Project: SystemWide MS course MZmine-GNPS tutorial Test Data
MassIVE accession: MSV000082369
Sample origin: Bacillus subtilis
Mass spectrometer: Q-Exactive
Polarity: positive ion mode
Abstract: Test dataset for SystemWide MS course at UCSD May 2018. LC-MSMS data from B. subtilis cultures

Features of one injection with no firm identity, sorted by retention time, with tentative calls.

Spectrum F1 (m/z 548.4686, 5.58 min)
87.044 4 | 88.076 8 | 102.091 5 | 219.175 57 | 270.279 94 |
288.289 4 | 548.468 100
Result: Candidate ion formulas, none certain: C34H62NO4+ 0.79. If C34H62NO4+: assigned ions: 288.289 C17H38NO2+, 270.279 C17H36NO+, 219.175 C15H23O+. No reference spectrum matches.

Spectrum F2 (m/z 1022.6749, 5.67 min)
84.045 19 (C4H6NO+) | 86.097 100 (C5H12N+) | 102.055 11 (C4H8NO2+) | 130.050 7 (C5H8NO3+) | 183.113 8 (C9H15N2O2+) |
185.165 8 (C10H21N2O+) | 199.181 37 (C11H23N2O+) | 201.123 23 (C9H17N2O3+) | 213.160 6 (C11H21N2O2+) | 226.217 7 (C14H28NO+) |
227.176 34 (C12H23N2O2+) | 229.118 16 (C10H17N2O4+) | 245.186 9 (C12H25N2O3+) | 255.170 5 (C13H23N2O3+) | 283.201 7 (C15H27N2O3+) |
296.197 7 (C15H26N3O3+) | 328.187 17 (C15H26N3O5+) | 328.245 6 (C14H30N7O2+) | 338.233 25 (C19H32NO4+) | 342.203 11 |
356.244 27 | 395.265 9 | 441.272 19 (C21H37N4O6+) | 451.317 9 | 469.328 14 |
582.413 9 | 685.449 27 | 1022.685 6 (precursor)
Result: C52H92N7O13+; most likely C52H91N7O13 as [M+H]+. No structure assigned. Confidence 1.00.
Structure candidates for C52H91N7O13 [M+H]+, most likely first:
- Surfactin B, CC(C)CCCCCCCCC1CC(=O)NC(CCC(=O)O)C(=O)NC(CC(C)C)C(=O)NC(CC(C)C)C(=O)NC(C(C)C)C(=O)NC(CC(=O)O)C(=O)NC(CC(C)C)C(=O)NC(CC(C)C)C(=O)O1: 30%
- CCC(C)CCCCCCCC1CC(=O)NC(CCC(=O)O)C(=O)NC(CC(C)C)C(=O)NC(CC(C)C)C(=O)NC(C(C)C)C(=O)NC(CC(=O)O)C(=O)NC(CC(C)C)C(=O)NC(CC(C)C)C(=O)O1: 17%
- CCC(C)C1NC(=O)C(CC(C)C)NC(=O)C(CC(=O)O)NC(=O)C(C(C)C)NC(=O)C(CC(C)C)NC(=O)C(CC(C)C)NC(=O)C(CCC(=O)O)NC(=O)CC(CCCCCCCCC(C)C)OC1=O: 16%
- Surfactin, CCCCCCCCCCCC1CC(=O)NC(CCC(=O)O)C(=O)NC(CC(C)C)C(=O)NC(CC(C)C)C(=O)NC(C(C)C)C(=O)NC(CC(=O)O)C(=O)NC(CC(C)C)C(=O)NC(CC(C)C)C(=O)O1: 9%
- other: 28%

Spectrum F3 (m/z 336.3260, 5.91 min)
81.070 61 (C6H9+) | 83.086 33 (C6H11+) | 93.070 8 (C7H9+) | 95.085 57 (C7H11+) | 97.101 34 (C7H13+) |
100.076 6 (C5H10NO+) | 107.086 7 (C8H11+) | 109.101 44 (C8H13+) | 111.080 8 (C7H11O+) | 111.117 8 (C8H15+) |
114.091 22 (C6H12NO+) | 119.085 6 (C9H11+) | 121.101 25 (C9H13+) | 123.117 25 (C9H15+) | 128.107 9 (C7H14NO+) |
133.101 7 (C10H13+) | 135.117 22 (C10H15+) | 137.133 6 (C10H17+) | 147.116 15 (C11H15+) | 149.132 14 (C11H17+) |
161.132 9 (C12H17+) | 163.148 6 (C12H19+) | 175.148 7 (C13H19+) | 219.210 6 (C16H27+) | 226.218 5 (C14H28NO+) |
301.288 45 (C22H37+) | 319.299 99 (C22H39O+) | 336.326 100 (precursor)
Result: A weak lead: FA 22:2 amide, C22H41NO, [M+H]+. Confidence 0.60.

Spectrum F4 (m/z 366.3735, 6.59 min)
81.070 19 (C6H9+) | 83.086 32 (C6H11+) | 85.101 10 (C6H13+) | 93.070 7 (C7H9+) | 95.086 20 (C7H11+) |
97.065 9 (C6H9O+) | 97.101 30 (C7H13+) | 100.076 7 (C5H10NO+) | 107.086 4 (C8H11+) | 109.102 14 (C8H13+) |
111.080 11 (C7H11O+) | 111.117 16 (C8H15+) | 114.091 9 (C6H12NO+) | 121.101 13 (C9H13+) | 123.117 8 (C9H15+) |
125.096 10 (C8H13O+) | 125.133 4 (C9H17+) | 128.107 4 (C7H14NO+) | 135.117 17 (C10H15+) | 137.133 3 (C10H17+) |
142.123 3 (C8H16NO+) | 149.133 15 (C11H17+) | 153.127 3 (C10H17O+) | 163.148 4 (C12H19+) | 198.186 4 (C12H24NO+) |
331.336 23 (C24H43+) | 349.347 32 (C24H45O+) | 366.373 100 (precursor)
Result: A weak lead: FA 24:1 amide, C24H47NO, [M+H]+. Confidence 0.53.

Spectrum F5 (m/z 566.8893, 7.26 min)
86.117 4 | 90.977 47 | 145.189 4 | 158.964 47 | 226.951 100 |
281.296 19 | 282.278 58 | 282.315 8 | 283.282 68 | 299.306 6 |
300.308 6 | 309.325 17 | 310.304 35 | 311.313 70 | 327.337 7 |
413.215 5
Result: Reads as salt cluster ion (C8O8F12Na5+). This scan alone may not settle the call. Confidence 0.80.

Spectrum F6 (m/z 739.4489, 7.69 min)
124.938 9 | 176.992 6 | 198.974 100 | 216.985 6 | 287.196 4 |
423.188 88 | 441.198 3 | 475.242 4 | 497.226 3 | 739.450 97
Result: Candidate ion formulas, none certain: C37H73O8P2S+ 0.15. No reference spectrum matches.
